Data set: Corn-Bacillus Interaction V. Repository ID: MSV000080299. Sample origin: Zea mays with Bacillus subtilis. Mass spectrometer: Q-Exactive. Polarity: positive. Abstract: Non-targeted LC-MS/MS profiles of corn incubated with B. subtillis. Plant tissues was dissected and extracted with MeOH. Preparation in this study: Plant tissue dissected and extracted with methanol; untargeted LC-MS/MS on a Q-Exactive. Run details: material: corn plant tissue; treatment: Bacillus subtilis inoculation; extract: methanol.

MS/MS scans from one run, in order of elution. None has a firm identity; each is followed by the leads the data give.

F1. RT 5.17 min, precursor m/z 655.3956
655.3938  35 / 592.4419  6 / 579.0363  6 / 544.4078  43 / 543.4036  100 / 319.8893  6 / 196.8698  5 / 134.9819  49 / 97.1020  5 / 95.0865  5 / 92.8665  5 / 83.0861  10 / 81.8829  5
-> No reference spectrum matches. Ranked ion formulas (unconfirmed): C33H61NaO9P+, score 0.17. Small ions: 97.1020 C7H13+, 83.0861 C6H11+.

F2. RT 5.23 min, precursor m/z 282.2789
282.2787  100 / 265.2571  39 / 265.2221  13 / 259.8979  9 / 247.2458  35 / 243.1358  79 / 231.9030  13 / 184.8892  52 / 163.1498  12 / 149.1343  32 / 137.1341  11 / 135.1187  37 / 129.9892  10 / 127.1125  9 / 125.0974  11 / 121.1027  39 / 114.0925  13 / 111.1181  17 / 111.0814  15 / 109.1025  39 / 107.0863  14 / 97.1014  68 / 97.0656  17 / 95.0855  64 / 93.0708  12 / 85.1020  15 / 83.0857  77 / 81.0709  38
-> Ion formula C18H36NO+; adduct and structure open.

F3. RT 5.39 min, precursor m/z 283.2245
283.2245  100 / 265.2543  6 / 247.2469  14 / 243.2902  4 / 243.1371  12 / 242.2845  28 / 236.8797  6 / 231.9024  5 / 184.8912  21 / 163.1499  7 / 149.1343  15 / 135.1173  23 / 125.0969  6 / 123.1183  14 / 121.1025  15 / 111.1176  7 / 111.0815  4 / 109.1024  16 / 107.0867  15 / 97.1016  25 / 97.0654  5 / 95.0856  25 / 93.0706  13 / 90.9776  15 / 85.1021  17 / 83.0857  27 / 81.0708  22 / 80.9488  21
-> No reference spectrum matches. No formula scored well. Neutral losses: HCl to 247.2469. Small ions: 85.1021 C6H13+, 83.0857 C6H11+, 81.0708 C6H9+.

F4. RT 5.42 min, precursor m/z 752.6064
640.4368  4 / 613.4912  4 / 590.5618  3 / 574.5568  6 (C38H72NO2+ (loss of C6H10O6)) / 573.5463  5 / 572.5411  14 (C38H70NO2+ (loss of C6H12O6)) / 328.3260  3 / 306.2786  7 (C20H36NO+) / 280.2686  5 / 263.2562  20 / 262.2528  100 (C18H32N+) / 250.2573  5 / 245.2298  5 / 135.1188  4 / 133.1028  5 / 121.1027  6 / 119.0869  5 / 109.1025  4 / 107.0856  5 (C8H11+) / 105.0706  3 / 96.0818  3 / 95.0855  7 (C7H11+) / 94.0662  5 (C6H8N+) / 93.0709  6 (C7H9+) / 91.0551  4 / 83.0856  5 (C6H11+) / 81.0701  8 (C6H9+)
-> A weak lead: HexCer 38:3;O2, C44H81NO8, [M+H]+.

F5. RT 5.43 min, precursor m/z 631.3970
521.4179  27 (C30H58NaO5+ (loss of CH3O4P)) / 520.4069  46 / 519.4045  100 (C30H56NaO5+ (loss of CH5O4P)) / 447.3532  5 / 169.0289  14 / 165.1290  5 / 162.0782  10 / 149.1342  8 / 147.1171  16 (C11H15+) / 137.1340  5 / 135.1184  4 / 133.1026  4 / 123.1186  10 / 121.1029  13 / 119.0866  5 (C9H11+) / 111.1173  4 (C8H15+) / 109.1015  16 (C8H13+) / 107.0866  11 (C8H11+) / 105.0712  10 / 97.1024  13 / 95.0857  62 (C7H11+) / 93.0710  15 (C7H9+) / 91.0553  11 (C7H7+) / 85.0656  10 (C5H9O+) / 83.0857  18 (C6H11+) / 82.0740  4 / 81.0701  66 (C6H9+) / 79.0553  10 (C6H7+)
-> Ion formula probably C31H61NaO9P+. This ion alone may not settle the call.

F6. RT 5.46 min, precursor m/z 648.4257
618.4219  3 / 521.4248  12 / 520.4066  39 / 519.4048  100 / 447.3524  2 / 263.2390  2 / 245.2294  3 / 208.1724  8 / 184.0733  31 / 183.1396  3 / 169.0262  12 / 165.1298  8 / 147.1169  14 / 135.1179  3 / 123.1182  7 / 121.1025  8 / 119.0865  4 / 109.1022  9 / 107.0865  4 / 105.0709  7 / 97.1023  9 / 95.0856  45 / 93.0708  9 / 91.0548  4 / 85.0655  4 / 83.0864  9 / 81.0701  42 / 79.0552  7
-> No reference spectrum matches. Ranked ion formulas (unconfirmed): C40H58NO6+, score 0.37; C33H63NO9P+, score 0.37. Small ions: 147.1169 C11H15+, 109.1022 C8H13+, 105.0709 C8H9+, 97.1023 C7H13+, 95.0856 C7H11+, 93.0708 C7H9+, 83.0864 C6H11+, 81.0701 C6H9+, 79.0552 C6H7+.

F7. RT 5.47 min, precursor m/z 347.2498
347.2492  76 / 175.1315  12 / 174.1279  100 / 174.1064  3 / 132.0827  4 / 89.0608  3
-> Possibly a dimer of the ion at 174.1279. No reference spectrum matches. Ranked ion formulas (unconfirmed): C24H31N2+, score 0.16. Small ions: 174.1279 C12H16N+.

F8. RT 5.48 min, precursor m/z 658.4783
658.4813  9 (C32H68NO12+ (precursor)) / 642.4163  5 / 519.4047  34 / 447.3528  7 / 306.2836  23 / 205.1100  18 (C12H15NO2+•) / 184.0750  8 (C12H10NO+) / 177.1148  23 (C11H15NO+•) / 149.1343  4 / 147.1183  6 / 133.0861  53 (C6H13O3+) / 120.9667  4 / 117.0919  7 (C6H13O2+) / 111.1178  8 (C8H15+) / 109.1021  10 (C8H13+) / 98.8701  4 / 97.1022  20 (C7H13+) / 95.0865  17 (C7H11+) / 89.0598  100 (C4H9O2+) / 87.0449  17 (C4H7O2+) / 85.1022  27 (C6H13+) / 83.0864  22 (C6H11+) / 81.0708  22 (C6H9+)
-> Ion formula probably C32H68NO12+. This scan alone may not settle the call.

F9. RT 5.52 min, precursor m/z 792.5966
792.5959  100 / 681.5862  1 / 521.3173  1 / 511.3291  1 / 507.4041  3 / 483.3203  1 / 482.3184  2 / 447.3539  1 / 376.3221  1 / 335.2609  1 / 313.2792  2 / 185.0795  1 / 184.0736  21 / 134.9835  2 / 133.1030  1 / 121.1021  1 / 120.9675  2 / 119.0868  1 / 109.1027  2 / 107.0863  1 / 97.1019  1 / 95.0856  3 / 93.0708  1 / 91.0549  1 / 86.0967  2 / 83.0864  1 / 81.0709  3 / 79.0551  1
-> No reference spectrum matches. No formula scored well. Small ions: 121.1021 C9H13+, 95.0856 C7H11+, 86.0967 C5H12N+, 83.0864 C6H11+, 81.0709 C6H9+.

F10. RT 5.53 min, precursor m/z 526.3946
481.3805  5 / 447.3512  2 / 327.2013  23 (C14H31O8+ (loss of C12H25NO)) / 283.1771  3 / 256.2664  5 / 221.1428  2 / 185.0480  2 / 177.1147  19 (C11H15NO+•) / 134.0903  3 / 133.0862  60 (C6H13O3+) / 129.9888  4 / 117.0562  3 / 111.1180  3 / 97.1021  4 / 89.0598  100 (C4H9O2+) / 85.1014  20 (C6H13+) / 83.0862  5 (C6H11+)
-> Ion C26H56NO9+, likely [M+NH4]+ of C26H52O9; structure open.
Candidates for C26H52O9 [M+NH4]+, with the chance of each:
CCCCCCCCCCCOCCOCCOCCOCCOCCOCCOCCOC=O (in silico), p=0.14
none of these, p=0.86

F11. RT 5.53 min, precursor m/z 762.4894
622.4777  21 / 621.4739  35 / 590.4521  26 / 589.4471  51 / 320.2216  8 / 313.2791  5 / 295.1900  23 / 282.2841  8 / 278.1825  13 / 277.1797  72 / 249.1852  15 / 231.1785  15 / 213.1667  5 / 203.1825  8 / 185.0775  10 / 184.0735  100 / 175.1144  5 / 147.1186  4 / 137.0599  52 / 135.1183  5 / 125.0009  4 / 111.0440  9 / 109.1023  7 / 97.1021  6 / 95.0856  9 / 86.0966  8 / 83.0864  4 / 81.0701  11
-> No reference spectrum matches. No formula scored well. Neutral losses: C2H8NO4P to 621.4739. Small ions: 97.1021 C7H13+, 95.0856 C7H11+, 86.0966 C5H12N+, 81.0701 C6H9+.

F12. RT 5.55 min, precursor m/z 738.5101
599.5020  47 (C39H67O4+ (loss of C2H6NO4P)) / 598.4882  15 / 597.4892  28 (C39H65O4+ (loss of C2H8NO4P)) / 338.2841  7 / 337.2737  33 (C21H37O3+) / 335.2578  27 (C21H35O3+) / 307.2824  26 / 306.2785  100 (C20H36NO+) / 305.2657  17 / 304.2631  65 (C20H34NO+) / 149.1343  6 / 135.1186  12 / 133.1032  7 / 123.1184  9 / 121.1013  12 (C9H13+) / 120.9676  8 / 119.0869  8 / 109.1014  15 (C8H13+) / 107.0867  10 (C8H11+) / 105.0711  9 / 98.0610  6 (C5H8NO+) / 97.1023  9 (C7H13+) / 95.0856  32 (C7H11+) / 93.0699  14 (C7H9+) / 91.0550  7 (C7H7+) / 83.0857  12 (C6H11+) / 81.0701  40 (C6H9+) / 79.0545  13 (C6H7+)
-> Ion C41H73NO8P+, likely [M+H]+ of C41H72NO8P; structure open.
Candidates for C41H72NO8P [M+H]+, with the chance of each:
CCC=CCC=CCC=CCCCCCCCC(=O)OCC(O)COP(=O)(O)OCCNC(=O)CCCCCCCC=CCC=CCCCCC, p=0.24
none of these, p=0.76

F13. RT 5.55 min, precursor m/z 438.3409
438.3466  3 (C22H48NO7+ (precursor)) / 394.3318  7 / 393.3222  18 (C21H45O6+ (loss of CH3NO)) / 240.1565  7 / 239.1492  66 (C10H23O6+ (loss of C12H25NO)) / 239.1274  3 / 195.1257  6 / 184.0761  5 / 177.1148  11 (C11H15NO+•) / 151.0986  7 / 134.0913  6 / 133.0861  71 (C6H13O3+) / 90.0638  3 / 89.0599  100 (C4H9O2+) / 85.1022  18 (C6H13+)
-> Ion formula probably C22H48NO7+.

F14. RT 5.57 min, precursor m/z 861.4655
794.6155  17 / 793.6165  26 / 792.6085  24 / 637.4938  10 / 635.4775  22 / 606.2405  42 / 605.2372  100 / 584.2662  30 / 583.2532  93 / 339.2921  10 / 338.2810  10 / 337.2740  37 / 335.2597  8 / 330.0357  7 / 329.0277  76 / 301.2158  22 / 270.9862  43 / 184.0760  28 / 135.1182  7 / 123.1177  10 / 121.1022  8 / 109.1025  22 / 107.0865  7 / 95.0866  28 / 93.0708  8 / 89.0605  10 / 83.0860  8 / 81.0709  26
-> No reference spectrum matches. No formula scored well. Small ions: 123.1177 C9H15+, 121.1022 C9H13+, 107.0865 C8H11+, 95.0866 C7H11+, 93.0708 C7H9+, 89.0605 C4H9O2+, 83.0860 C6H11+, 81.0709 C6H9+.

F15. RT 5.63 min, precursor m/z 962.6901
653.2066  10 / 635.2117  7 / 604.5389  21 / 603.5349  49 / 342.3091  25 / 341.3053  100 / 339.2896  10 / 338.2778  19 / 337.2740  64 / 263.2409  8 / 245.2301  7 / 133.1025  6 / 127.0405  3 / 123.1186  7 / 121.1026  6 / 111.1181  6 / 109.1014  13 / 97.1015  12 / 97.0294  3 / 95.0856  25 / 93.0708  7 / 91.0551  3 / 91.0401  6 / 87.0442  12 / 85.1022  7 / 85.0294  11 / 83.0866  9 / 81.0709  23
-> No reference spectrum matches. No formula scored well. Small ions: 109.1014 C8H13+, 97.1015 C7H13+, 95.0856 C7H11+, 93.0708 C7H9+, 87.0442 C4H7O2+, 85.1022 C6H13+, 85.0294 C4H5O2+, 83.0866 C6H11+, 81.0709 C6H9+.

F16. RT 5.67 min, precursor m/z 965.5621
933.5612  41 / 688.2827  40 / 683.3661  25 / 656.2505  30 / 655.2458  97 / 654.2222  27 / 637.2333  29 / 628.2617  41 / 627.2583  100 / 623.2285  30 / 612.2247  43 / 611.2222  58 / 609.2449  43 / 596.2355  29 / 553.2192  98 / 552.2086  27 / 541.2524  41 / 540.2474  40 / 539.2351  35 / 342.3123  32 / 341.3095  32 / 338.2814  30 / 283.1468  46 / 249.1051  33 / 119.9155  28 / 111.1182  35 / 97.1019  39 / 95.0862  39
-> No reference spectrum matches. No formula scored well. Small ions: 97.1019 C7H13+, 95.0862 C7H11+.

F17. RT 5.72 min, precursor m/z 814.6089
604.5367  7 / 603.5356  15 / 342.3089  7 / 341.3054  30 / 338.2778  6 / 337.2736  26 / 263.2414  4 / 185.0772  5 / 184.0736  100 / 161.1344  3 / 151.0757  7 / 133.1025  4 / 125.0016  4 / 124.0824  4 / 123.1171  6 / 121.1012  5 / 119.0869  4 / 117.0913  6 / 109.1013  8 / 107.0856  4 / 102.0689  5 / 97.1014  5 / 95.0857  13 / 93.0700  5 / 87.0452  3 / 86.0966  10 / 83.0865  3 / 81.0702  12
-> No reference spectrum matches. No formula scored well. Small ions: 123.1171 C9H15+, 109.1013 C8H13+, 95.0857 C7H11+, 86.0966 C5H12N+, 81.0702 C6H9+.

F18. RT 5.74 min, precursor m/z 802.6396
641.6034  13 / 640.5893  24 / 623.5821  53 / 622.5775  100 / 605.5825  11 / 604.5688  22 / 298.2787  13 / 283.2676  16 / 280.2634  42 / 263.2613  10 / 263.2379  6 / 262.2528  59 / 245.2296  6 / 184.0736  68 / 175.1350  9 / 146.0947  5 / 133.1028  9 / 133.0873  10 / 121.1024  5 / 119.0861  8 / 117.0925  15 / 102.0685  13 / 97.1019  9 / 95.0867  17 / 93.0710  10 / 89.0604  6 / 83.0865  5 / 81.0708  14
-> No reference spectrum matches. No formula scored well. Neutral losses: C6H10O5 to 640.5893, C6H12O6 to 622.5775. Small ions: 119.0861 C9H11+, 97.1019 C7H13+, 89.0604 C4H9O2+, 83.0865 C6H11+, 81.0708 C6H9+.

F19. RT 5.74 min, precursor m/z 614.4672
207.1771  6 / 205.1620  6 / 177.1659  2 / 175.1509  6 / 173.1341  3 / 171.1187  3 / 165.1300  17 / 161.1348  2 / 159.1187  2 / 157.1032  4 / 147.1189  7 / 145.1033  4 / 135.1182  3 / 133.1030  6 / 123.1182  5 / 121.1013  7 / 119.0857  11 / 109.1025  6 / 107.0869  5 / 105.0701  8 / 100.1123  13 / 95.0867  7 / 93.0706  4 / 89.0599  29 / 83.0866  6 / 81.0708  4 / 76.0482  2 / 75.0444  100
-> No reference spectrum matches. No formula scored well. Small ions: 121.1013 C9H13+, 119.0857 C9H11+, 105.0701 C8H9+, 100.1123 C6H14N+, 89.0599 C4H9O2+, 83.0866 C6H11+, 75.0444 C3H7O2+. Often a marker: 89.0599 (polyethylene glycol unit); isomers are possible.
